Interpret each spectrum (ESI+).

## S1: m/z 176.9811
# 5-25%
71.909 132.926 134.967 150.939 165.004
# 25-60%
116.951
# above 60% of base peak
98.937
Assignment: Reads as inorganic or metal-containing ion. Elutes at 0.2 min.

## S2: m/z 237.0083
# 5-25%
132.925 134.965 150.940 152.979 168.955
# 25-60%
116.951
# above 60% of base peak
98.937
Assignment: Reads as inorganic or metal-containing ion. Elutes at 0.2 min.

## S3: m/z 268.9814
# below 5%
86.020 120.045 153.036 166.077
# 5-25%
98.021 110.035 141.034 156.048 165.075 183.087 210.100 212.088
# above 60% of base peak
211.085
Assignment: Reads as inorganic or metal-containing ion. This scan alone may not settle the call. Elutes at 0.2 min.

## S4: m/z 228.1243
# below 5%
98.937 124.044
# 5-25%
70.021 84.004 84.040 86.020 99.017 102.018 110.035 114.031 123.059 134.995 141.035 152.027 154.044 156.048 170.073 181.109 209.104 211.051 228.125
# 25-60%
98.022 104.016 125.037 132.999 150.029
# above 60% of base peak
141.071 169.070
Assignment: Small ions: 102.018 C3H4NO3+. Elutes at 0.3 min.

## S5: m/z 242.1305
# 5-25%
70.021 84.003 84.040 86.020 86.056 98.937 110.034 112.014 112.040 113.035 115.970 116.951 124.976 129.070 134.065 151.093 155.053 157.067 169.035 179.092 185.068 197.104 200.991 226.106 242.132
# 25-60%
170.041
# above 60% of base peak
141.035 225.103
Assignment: Neutral losses: NH3 to 225.103. Small ions: 129.070 C10H9+, 110.034 C4H4N3O+. Elutes at 0.3 min.

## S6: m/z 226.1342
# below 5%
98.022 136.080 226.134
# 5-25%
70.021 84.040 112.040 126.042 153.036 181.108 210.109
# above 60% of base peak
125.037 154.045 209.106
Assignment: Ion formula probably C14H16N3+. This scan alone may not settle the call. Elutes at 0.3 min.

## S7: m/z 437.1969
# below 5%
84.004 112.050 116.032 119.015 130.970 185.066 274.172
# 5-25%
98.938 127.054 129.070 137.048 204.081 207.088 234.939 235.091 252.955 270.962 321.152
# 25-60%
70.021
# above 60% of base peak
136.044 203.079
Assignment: Small ions: 129.070 C10H9+, 127.054 C10H7+. Elutes at 0.6 min.

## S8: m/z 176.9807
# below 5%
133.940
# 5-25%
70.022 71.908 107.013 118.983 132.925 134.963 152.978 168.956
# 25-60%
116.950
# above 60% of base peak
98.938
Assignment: Reads as inorganic or metal-containing ion. Elutes at 0.6 min.

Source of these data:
Organism or sample type: Paenibacillus
Instrument: impact HD
Study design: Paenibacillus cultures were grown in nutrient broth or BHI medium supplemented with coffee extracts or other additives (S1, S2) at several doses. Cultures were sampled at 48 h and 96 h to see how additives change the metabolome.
Run details: time: 96 h; material: bacterial culture extract; medium: BHI
Data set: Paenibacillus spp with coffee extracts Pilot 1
